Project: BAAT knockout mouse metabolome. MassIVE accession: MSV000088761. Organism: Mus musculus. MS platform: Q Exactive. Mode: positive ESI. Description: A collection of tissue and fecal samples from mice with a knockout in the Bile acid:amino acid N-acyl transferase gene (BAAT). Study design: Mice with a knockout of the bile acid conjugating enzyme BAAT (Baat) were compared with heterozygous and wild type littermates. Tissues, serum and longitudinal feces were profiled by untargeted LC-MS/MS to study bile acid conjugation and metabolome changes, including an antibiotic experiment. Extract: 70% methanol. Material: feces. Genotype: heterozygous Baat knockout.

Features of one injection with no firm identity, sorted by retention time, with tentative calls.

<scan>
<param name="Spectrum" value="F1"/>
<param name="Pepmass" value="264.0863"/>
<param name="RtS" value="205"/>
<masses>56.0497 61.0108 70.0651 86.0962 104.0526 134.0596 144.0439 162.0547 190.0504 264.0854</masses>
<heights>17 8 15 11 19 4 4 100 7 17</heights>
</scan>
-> Formula candidates: C13H14NO5+ (72% of fragment height). If right, neutral C13H13NO5, [M+H]+. If C13H14NO5+: main product ions: 190.0504 C10H8NO3+, 162.0547 C9H8NO2+, 144.0439 C9H6NO+, 134.0596 C8H8NO+, 70.0651 C4H8N+, 56.0497 C3H6N+. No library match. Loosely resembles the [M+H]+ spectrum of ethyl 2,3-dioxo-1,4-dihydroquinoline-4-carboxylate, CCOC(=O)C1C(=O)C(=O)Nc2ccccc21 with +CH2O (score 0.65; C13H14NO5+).

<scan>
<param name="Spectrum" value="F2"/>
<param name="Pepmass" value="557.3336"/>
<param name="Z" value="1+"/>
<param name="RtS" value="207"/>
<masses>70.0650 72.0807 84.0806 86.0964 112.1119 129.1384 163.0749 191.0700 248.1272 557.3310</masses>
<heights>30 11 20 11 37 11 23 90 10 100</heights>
<ion>"C4H8N+" "C4H10N+" "C5H10N+" "C5H12N+" "C7H14N+" "C7H17N2+" "C10H11O2+" "C11H11O3+" "C14H18NO3+" "C30H45N4O6+ (precursor)"</ion>
</scan>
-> C30H45N4O6+; most likely C30H44N4O6 as [M+H]+. No structure assigned. (p = 0.82).
Possible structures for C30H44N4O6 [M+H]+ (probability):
COc1ccc(C=CC(=O)NCCCNCCCCN(CCCN)C(=O)CCc2ccc(O)c(O)c2)cc1OC (in silico), p=6%
COc1ccc(C=CC(=O)NCCCNCCCCNCCCNC(=O)CCc2ccc(O)c(O)c2)cc1OC (in silico), p=5%
none of these, p=89%

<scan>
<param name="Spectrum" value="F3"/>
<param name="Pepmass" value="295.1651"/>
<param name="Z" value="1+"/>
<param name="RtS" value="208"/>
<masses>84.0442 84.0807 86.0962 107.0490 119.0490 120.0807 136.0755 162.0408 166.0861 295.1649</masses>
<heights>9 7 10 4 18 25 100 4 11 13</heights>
<ion>"C4H6NO+" "C5H10N+" "C5H12N+" "" "C8H7O+ loss of C7H16N2O3" "C8H10N+ loss of C7H13NO4" "C8H10NO+ loss of C7H13NO3" "" "C9H12NO2+ loss of C6H11NO2" "C15H23N2O4+ (precursor)"</ion>
</scan>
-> Likely H-Tyr-Ile-OH, CCC(C)C(NC(=O)C(N)Cc1ccc(O)cc1)C(=O)O or a close isomer (C15H22N2O4, [M+H]+). Likely class: Carboxylic acids and derivatives. (p = 0.81).
Possible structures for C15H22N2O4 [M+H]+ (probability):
H-Tyr-Leu-OH, CC(C)CC(NC(=O)C(N)Cc1ccc(O)cc1)C(=O)O, p=11%
H-Tyr-Ile-OH, CCC(C)C(NC(=O)C(N)Cc1ccc(O)cc1)C(=O)O, p=7%
none of these, p=82%

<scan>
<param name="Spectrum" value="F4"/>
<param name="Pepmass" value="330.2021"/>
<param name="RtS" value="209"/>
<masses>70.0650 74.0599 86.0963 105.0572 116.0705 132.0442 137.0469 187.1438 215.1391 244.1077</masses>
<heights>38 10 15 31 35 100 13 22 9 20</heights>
<ion>"C4H8N+" "C3H8NO+" "C5H12N+" "C7H7N+•" "C5H10NO2+" "C8H6NO+ loss of C7H22N2O4" "C7H7NO2+•" "C9H19N2O2+ loss of C6H9NO3" "C10H19N2O3+ loss of C5H9NO2" ""</ion>
</scan>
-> C15H28N3O5+; most likely C15H27N3O5 as [M+H]+. No structure assigned. Likely class: Carboxylic acids and derivatives. (p = 0.95).
Possible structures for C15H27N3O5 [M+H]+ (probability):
Thr-Leu-Pro, CC(C)CC(NC(=O)C(N)C(C)O)C(=O)N1CCCC1C(=O)O, p=9%
Thr-Ile-Pro, CCC(C)C(NC(=O)C(N)C(C)O)C(=O)N1CCCC1C(=O)O, p=9%
none of these, p=82%

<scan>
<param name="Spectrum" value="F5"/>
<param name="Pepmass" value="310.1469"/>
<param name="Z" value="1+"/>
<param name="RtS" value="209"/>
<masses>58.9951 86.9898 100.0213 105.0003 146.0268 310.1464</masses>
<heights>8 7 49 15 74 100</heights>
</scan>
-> Formula candidates: C16H24NO3S+ (100% of fragment height). If right, neutral C16H23NO3S, [M+H]+. If C16H24NO3S+: assigned ions: 146.0268 C5H8NO2S+, 105.0003 C3H5O2S+, 100.0213 C4H6NS+, 86.9898 C3H3OS+, 58.9951 C2H3S+. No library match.

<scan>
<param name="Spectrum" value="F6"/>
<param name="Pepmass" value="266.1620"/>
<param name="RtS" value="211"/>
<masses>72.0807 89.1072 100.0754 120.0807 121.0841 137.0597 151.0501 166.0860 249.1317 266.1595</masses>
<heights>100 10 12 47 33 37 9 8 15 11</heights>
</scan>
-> Low-mass fragments fit 120.0807 C8H10N+, 100.0754 C5H10NO+, 89.1072 C4H13N2+, 72.0807 C4H10N+. Often a marker: 120.0807 (phenylalanine immonium); isomers are possible. No confident formula. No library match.

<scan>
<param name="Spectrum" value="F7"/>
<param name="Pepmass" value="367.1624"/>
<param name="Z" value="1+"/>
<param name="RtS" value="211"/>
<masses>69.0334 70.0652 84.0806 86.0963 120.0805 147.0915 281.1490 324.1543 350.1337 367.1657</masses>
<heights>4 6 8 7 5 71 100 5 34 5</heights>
<ion>"" "C4H8N+" "C5H10N+" "C5H12N+" "C8H10N+" "C9H11N2+" "C14H21N2O4+ loss of C2H7KO" "" "" "C16H28KN2O5+ (precursor)"</ion>
</scan>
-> Ion formula probably C16H28KN2O5+. Another ion of the same compound would help confirm this. (p = 0.82)

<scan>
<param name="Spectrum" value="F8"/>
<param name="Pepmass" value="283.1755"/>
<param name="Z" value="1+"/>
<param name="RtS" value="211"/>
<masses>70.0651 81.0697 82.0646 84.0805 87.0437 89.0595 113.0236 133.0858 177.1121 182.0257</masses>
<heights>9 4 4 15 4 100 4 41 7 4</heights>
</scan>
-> Formula candidates: C13H23N4O3+ (84% of fragment height). If right, neutral C13H22N4O3, [M+H]+. If C13H23N4O3+: fragment formulas: 113.0236 C5H5O3+, 87.0437 C4H7O2+, 84.0805 C5H10N+, 82.0646 C5H8N+, 81.0697 C6H9+, 70.0651 C4H8N+. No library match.

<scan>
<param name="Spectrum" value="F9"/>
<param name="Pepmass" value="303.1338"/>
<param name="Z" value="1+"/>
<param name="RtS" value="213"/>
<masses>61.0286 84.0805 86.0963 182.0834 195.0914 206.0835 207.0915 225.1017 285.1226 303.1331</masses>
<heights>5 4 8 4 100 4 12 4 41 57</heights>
<ion>"C2H5O2+" "" "C5H12N+" "" "C13H11N2+ loss of C3H8O4" "" "C14H11N2+ loss of C2H8O4" "C14H13N2O+ loss of C2H6O3" "C16H17N2O3+ loss of H2O" "C16H19N2O4+ (precursor)"</ion>
</scan>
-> Tentatively Aspergillspin B, OCC(O)C(O)CC(O)c1nccc2c1[nH]c1ccccc12 (C16H18N2O4, [M+H]+). Likely class: Harmala alkaloids. (p = 0.69).
Possible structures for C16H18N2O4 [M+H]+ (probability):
Aspergillspin B, OCC(O)C(O)CC(O)c1nccc2c1[nH]c1ccccc12, p=69%
none of these, p=31%

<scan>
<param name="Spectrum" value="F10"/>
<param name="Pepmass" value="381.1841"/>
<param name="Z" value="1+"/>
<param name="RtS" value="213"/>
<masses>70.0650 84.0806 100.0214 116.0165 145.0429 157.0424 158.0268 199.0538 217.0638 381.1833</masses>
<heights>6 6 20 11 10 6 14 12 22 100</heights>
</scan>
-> Ion formula probably C18H26N3O6+. What was isolated is the M+1 isotope of that ion.

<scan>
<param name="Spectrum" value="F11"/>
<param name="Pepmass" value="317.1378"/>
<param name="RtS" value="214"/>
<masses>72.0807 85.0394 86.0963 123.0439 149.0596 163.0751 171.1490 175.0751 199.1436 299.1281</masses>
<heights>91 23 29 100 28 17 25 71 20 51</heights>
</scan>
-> Mass differences fit H2O to 299.1281. Low-mass fragments fit 171.1490 C9H19N2O+, 123.0439 C7H7O2+, 86.0963 C5H12N+, 85.0394 C3H5N2O+, 72.0807 C4H10N+. Often a marker: 86.0963 (leucine or isoleucine immonium); isomers are possible. No confident formula. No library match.

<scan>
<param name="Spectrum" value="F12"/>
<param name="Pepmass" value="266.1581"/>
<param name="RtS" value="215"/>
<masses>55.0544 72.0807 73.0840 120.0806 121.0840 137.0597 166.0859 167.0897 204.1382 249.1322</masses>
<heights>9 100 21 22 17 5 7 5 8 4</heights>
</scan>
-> [M+H]+ of C14H20N2O3; a weak lead is Phenylalanylvaline, CC(C)C(NC(=O)C(N)Cc1ccccc1)C(=O)O or something close to it. What was isolated is the M+1 isotope of that ion. (p = 0.59)

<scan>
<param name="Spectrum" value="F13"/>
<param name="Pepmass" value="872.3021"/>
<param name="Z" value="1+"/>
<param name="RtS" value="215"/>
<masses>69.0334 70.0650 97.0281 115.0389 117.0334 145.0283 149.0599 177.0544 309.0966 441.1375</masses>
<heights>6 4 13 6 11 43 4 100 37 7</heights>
<ion>"C4H5O+" "" "C5H5O2+" "C5H7O3+" "C8H5O+" "C9H5O2+" "" "C10H9O3+" "C15H17O7+" "C20H25O11+"</ion>
</scan>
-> C35H54NO24+; most likely C35H50O24 as [M+NH4]+. No structure assigned. Likely class: Cinnamic acids and derivatives. (p = 0.90)

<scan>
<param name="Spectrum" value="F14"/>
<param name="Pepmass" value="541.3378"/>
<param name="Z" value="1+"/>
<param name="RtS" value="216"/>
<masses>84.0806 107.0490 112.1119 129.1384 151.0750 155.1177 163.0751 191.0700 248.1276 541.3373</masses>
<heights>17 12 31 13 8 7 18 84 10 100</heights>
<ion>"C5H10N+" "C7H7O+" "C7H14N+" "C7H17N2+" "C9H11O2+" "C8H15N2O+" "C10H11O2+" "C11H11O3+" "C14H18NO3+" "C30H45N4O5+ (precursor)"</ion>
</scan>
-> C30H45N4O5+; most likely C30H44N4O5 as [M+H]+. No structure assigned. (p = 0.89)

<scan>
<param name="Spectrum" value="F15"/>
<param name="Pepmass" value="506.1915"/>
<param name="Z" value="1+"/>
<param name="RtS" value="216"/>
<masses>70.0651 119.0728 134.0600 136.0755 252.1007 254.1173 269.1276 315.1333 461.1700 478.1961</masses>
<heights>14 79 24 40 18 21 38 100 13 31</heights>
<ion>"C4H8N+" "C8H9N+•" "C8H8NO+" "C8H10NO+" "C16H14NO2+" "C16H16NO2+" "C16H17N2O2+" "C17H19N2O4+ loss of C10H9NO3" "C26H25N2O6+ loss of CH3NO" "C26H28N3O6+ loss of CO"</ion>
</scan>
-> C27H28N3O7+; most likely C27H27N3O7 as [M+H]+. No structure assigned. Likely class: Carboxylic acids and derivatives. (p = 0.71).
Possible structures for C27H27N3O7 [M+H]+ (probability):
NC1Cc2ccc(O)c(c2)Oc2ccc(cc2)CC(C(=O)O)NC(=O)C(Cc2ccc(O)cc2)NC1=O (in silico), p=12%
none of these, p=88%

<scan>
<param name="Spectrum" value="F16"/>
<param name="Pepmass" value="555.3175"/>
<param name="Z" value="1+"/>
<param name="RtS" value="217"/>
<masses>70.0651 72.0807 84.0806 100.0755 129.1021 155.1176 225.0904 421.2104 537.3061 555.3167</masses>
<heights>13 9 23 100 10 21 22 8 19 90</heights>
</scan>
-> Mass differences fit H2O to 537.3061. Low-mass fragments fit 155.1176 C8H15N2O+, 129.1021 C6H13N2O+, 100.0755 C5H10NO+, 84.0806 C5H10N+, 72.0807 C4H10N+, 70.0651 C4H8N+. Often a marker: 84.0806 (lysine or pipecolate immonium); isomers are possible. Formula candidates: C30H43N4O6+ (100% of fragment height). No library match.

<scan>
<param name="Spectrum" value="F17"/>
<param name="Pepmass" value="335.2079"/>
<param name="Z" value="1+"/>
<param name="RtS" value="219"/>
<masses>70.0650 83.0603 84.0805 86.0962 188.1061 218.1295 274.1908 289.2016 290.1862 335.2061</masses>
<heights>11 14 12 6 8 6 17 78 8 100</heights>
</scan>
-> Mass differences fit CH2O2 to 289.2016. Low-mass fragments fit 86.0962 C5H12N+, 84.0805 C5H10N+, 83.0603 C4H7N2+, 70.0650 C4H8N+. Often a marker: 84.0805 (lysine or pipecolate immonium); isomers are possible. Formula candidates: C17H27N4O3+ (91% of fragment height). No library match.

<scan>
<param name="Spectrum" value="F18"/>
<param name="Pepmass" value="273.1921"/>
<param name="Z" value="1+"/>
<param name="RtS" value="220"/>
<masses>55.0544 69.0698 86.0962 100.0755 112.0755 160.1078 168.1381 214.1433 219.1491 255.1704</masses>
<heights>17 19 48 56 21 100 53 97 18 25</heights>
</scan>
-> Formula candidates: C12H25N4O3+ (81% of fragment height). If right, neutral C12H24N4O3, [M+H]+. If C12H25N4O3+: peaks explained: 214.1433 C11H20NO3+, 168.1381 C10H18NO+, 160.1078 C6H14N3O2+, 112.0755 C6H10NO+, 100.0755 C5H10NO+, 86.0962 C5H12N+, 69.0698 C5H9+, 55.0544 C4H7+. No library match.

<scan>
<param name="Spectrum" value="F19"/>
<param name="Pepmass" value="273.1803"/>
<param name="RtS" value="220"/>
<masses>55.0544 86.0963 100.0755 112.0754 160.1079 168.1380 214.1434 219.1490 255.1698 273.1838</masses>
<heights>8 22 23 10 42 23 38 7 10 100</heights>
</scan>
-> Mass differences fit H2O to 255.1698, 3 H2O to 219.1490. Low-mass fragments fit 168.1380 C10H18NO+, 112.0754 C6H10NO+, 100.0755 C5H10NO+, 86.0963 C5H12N+, 55.0544 C4H7+. Often a marker: 86.0963 (leucine or isoleucine immonium); isomers are possible. No confident formula. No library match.

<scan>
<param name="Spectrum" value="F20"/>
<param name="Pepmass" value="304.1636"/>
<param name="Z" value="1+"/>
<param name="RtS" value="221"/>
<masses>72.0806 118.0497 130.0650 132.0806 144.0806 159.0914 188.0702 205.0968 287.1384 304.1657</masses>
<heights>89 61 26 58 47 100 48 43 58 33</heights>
<ion>"C4H10N+" "C4H8NO3+ loss of C12H14N2" "C9H8N+ loss of C7H14N2O3" "C9H10N+ loss of C7H12N2O3" "C10H10N+ loss of C6H12N2O3" "C10H11N2+ loss of C6H11NO3" "C11H10NO2+ loss of C5H12N2O" "C11H13N2O2+ loss of C5H9NO" "C16H19N2O3+ loss of NH3" "C16H22N3O3+ (precursor)"</ion>
</scan>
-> Likely tryptophylvaline, CC(C)C(NC(=O)C(N)Cc1c[nH]c2ccccc12)C(=O)O or a close isomer (C16H21N3O3, [M+H]+). Likely class: Carboxylic acids and derivatives. (p = 0.70).
Possible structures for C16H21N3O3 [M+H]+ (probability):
tryptophylvaline, CC(C)C(NC(=O)C(N)Cc1c[nH]c2ccccc12)C(=O)O, p=70%
none of these, p=30%

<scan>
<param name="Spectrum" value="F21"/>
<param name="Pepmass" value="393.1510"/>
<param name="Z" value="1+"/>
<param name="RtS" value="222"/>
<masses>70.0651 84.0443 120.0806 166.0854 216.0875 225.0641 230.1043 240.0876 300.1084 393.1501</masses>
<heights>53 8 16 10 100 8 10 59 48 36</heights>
<ion>"C4H8N+" "C4H6NO+" "C8H10N+" "C9H12NO2+" "C10H10N5O+ loss of C6H11NO5" "" "" "C12H10N5O+ loss of C4H11NO5" "C14H14N5O3+ loss of C2H7NO3" "C16H21N6O6+ (precursor)"</ion>
</scan>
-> Tentatively COC(=O)NC(C(=O)OC)C(O)Cc1c(C)nc2n(C)c3nc[nH]c3c(=O)n12 (C16H20N6O6, [M+H]+). Likely class: Carboxylic acids and derivatives. (p = 0.66).
Possible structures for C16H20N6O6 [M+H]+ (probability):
COC(=O)NC(C(=O)OC)C(O)Cc1c(C)nc2n(C)c3nc[nH]c3c(=O)n12, p=66%
none of these, p=34%

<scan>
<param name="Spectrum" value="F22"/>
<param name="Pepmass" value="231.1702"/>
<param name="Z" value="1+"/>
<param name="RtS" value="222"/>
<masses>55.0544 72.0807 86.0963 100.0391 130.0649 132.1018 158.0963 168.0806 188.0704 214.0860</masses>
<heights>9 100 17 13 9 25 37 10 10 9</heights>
<ion>"C4H7+ loss of C7H16N2O3" "C4H10N+ loss of C7H13NO3" "C5H12N+ loss of C6H11NO3" "C4H6NO2+ loss of C7H17NO" "" "C6H14NO2+ loss of C5H9NO" "" "" "" ""</ion>
</scan>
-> C11H23N2O3+; most likely C11H22N2O3 as [M+H]+. No structure assigned. Likely class: Carboxylic acids and derivatives. (p = 0.97).
Possible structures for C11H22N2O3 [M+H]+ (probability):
Valylleucine, CC(C)CC(NC(=O)C(N)C(C)C)C(=O)O, p=20%
ValylIsoleucine, CCC(C)C(NC(=O)C(N)C(C)C)C(=O)O, p=8%
2-(5-aminopentanoylamino)-4-methylpentanoic acid, CC(C)CC(NC(=O)CCCCN)C(=O)O, p=5%
none of these, p=67%

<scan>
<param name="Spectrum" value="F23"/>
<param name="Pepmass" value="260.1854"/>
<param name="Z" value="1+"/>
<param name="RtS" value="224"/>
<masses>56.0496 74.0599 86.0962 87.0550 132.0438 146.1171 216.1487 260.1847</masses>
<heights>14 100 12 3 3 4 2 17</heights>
<ion>"C3H6N+" "C3H8NO+ loss of C10H18O3" "C5H12N+ loss of C8H14O4" "" "" "" "" "C13H26NO4+ (precursor)"</ion>
</scan>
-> Ion formula probably C13H26NO4+. (p = 0.63)

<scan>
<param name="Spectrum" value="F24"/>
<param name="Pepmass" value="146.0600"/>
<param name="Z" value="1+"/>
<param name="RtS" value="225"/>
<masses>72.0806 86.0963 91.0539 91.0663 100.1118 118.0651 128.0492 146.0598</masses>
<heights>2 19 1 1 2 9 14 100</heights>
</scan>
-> Composition C9H8NO+; not identified further.

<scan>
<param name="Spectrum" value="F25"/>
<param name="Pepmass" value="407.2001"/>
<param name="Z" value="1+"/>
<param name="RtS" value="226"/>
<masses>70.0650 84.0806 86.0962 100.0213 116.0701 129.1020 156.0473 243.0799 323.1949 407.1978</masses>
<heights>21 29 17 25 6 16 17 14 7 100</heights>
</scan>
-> Low-mass fragments fit 129.1020 C6H13N2O+, 116.0701 C5H10NO2+, 86.0962 C5H12N+, 84.0806 C5H10N+, 70.0650 C4H8N+. Often a marker: 86.0962 (leucine or isoleucine immonium), 84.0806 (lysine or pipecolate immonium), 70.0650 (proline immonium); isomers are possible. Formula candidates: C21H31N2O4S+ (97% of fragment height). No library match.

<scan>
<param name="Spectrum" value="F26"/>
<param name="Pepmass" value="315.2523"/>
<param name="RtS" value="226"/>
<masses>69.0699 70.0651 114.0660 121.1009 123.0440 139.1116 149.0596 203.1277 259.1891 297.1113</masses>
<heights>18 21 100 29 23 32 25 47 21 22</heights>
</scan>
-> Mass differences fit C4H8 to 259.1891. Low-mass fragments fit 139.1116 C9H15O+, 114.0660 C4H8N3O+, 70.0651 C4H8N+, 69.0699 C5H9+. Often a marker: 70.0651 (proline immonium); isomers are possible. No confident formula. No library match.

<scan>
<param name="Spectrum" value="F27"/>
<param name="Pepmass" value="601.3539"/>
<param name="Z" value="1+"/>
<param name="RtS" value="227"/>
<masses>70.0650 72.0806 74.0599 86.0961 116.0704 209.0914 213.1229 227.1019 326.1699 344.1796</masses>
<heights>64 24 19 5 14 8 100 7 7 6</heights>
<ion>"C4H8N+" "C4H10N+" "C3H8NO+" "C5H12N+" "C5H10NO2+" "C10H13N2O3+" "C10H17N2O3+" "C10H15N2O4+" "C15H24N3O5+" ""</ion>
</scan>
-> Ion formula probably C27H49N6O9+. (p = 0.88)

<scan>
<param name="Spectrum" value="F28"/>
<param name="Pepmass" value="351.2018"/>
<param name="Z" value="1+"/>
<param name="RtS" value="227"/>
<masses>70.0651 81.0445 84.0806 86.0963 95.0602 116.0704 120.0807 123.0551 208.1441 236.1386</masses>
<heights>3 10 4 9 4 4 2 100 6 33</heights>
<ion>"" "C4H5N2+" "" "C5H12N+" "" "" "" "C6H7N2O+" "C11H18N3O+ loss of C6H9NO3" "C12H18N3O2+ loss of C5H9NO2"</ion>
</scan>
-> C17H27N4O4+; most likely C17H26N4O4 as [M+H]+. No structure assigned. Likely class: Carboxylic acids and derivatives. (p = 0.79)

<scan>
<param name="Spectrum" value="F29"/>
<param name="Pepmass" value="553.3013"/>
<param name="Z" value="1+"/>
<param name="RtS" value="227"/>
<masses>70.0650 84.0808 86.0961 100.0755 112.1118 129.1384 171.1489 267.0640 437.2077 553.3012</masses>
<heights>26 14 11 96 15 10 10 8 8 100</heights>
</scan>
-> Low-mass fragments fit 171.1489 C9H19N2O+, 129.1384 C7H17N2+, 112.1118 C7H14N+, 100.0755 C5H10NO+, 86.0961 C5H12N+, 84.0808 C5H10N+, 70.0650 C4H8N+. Often a marker: 70.0650 (proline immonium); isomers are possible. Formula candidates: C30H41N4O6+ (100% of fragment height). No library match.

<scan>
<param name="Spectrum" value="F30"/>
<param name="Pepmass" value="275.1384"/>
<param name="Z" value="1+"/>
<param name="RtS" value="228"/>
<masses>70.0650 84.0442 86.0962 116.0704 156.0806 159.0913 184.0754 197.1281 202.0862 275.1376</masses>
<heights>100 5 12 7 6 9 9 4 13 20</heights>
<ion>"C4H8N+" "C4H6NO+ loss of C11H13NO2" "C5H12N+ loss of C10H7NO3" "C5H10NO2+ loss of C10H9NO" "C11H10N+ loss of C4H9NO3" "C10H11N2+ loss of C5H8O3" "C12H10NO+ loss of C3H9NO2" "" "C12H12NO2+ loss of C3H7NO" "C15H19N2O3+ (precursor)"</ion>
</scan>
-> C15H19N2O3+; most likely C15H18N2O3 as [M+H]+. No structure assigned. Likely class: Carboxylic acids and derivatives. (p = 0.88)

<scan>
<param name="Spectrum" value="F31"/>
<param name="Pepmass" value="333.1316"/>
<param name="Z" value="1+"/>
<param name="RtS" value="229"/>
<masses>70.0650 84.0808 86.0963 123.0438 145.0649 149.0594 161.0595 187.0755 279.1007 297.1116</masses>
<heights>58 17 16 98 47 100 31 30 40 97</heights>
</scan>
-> Mass differences fit 2 H2O to 297.1116, 3 H2O to 279.1007. Low-mass fragments fit 123.0438 C7H7O2+, 86.0963 C5H12N+, 84.0808 C5H10N+, 70.0650 C4H8N+. Often a marker: 86.0963 (leucine or isoleucine immonium), 84.0808 (lysine or pipecolate immonium), 70.0650 (proline immonium); isomers are possible. No confident formula. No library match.

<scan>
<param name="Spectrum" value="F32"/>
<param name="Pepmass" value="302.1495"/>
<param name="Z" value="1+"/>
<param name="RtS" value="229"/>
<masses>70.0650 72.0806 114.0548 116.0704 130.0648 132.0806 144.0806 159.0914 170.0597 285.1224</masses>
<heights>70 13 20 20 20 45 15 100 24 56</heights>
<ion>"C4H8N+" "C4H10N+" "C5H8NO2+ loss of C11H12N2O" "C5H10NO2+ loss of C11H10N2O" "C9H8N+ loss of C7H12N2O3" "C9H10N+ loss of C7H10N2O3" "C10H10N+ loss of C6H10N2O3" "C10H11N2+ loss of C6H9NO3" "C11H8NO+ loss of C5H12N2O2" "C16H17N2O3+ loss of NH3"</ion>
</scan>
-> Likely trp-pro, NC(Cc1c[nH]c2ccccc12)C(=O)N1CCCC1C(=O)O or a close isomer (C16H19N3O3, [M+H]+). Likely class: Carboxylic acids and derivatives. (p = 0.79).
Possible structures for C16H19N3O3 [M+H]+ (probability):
trp-pro, NC(Cc1c[nH]c2ccccc12)C(=O)N1CCCC1C(=O)O, p=79%
none of these, p=21%

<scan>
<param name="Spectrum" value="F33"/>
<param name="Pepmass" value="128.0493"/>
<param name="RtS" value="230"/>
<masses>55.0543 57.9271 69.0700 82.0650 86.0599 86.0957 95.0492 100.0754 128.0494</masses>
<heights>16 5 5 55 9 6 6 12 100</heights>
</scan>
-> Ion formula probably C9H6N+. Another ion of the same compound would help confirm this.

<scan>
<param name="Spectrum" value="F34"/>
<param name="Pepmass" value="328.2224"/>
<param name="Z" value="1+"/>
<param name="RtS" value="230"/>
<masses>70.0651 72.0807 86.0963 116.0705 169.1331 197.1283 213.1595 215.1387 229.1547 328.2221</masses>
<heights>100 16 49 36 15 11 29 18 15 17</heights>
<ion>"C4H8N+" "C4H10N+" "C5H12N+" "C5H10NO2+" "C9H17N2O+ loss of C7H13NO3" "C10H17N2O2+ loss of C6H13NO2" "C11H21N2O2+ loss of C5H9NO2" "C10H19N2O3+ loss of C6H11NO" "C11H21N2O3+ loss of C5H9NO" "C16H30N3O4+ (precursor)"</ion>
</scan>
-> [M+H]+ of C16H29N3O4; a weak lead is Leu-Val-Pro, CC(C)CC(N)C(=O)NC(C(=O)N1CCCC1C(=O)O)C(C)C or something close to it. (p = 0.52).
Possible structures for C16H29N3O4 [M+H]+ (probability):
Ile-Val-Pro, CCC(C)C(N)C(=O)NC(C(=O)N1CCCC1C(=O)O)C(C)C, p=14%
Leu-Val-Pro, CC(C)CC(N)C(=O)NC(C(=O)N1CCCC1C(=O)O)C(C)C, p=6%
Val-Ile-Pro, CCC(C)C(NC(=O)C(N)C(C)C)C(=O)N1CCCC1C(=O)O, p=6%
none of these, p=74%
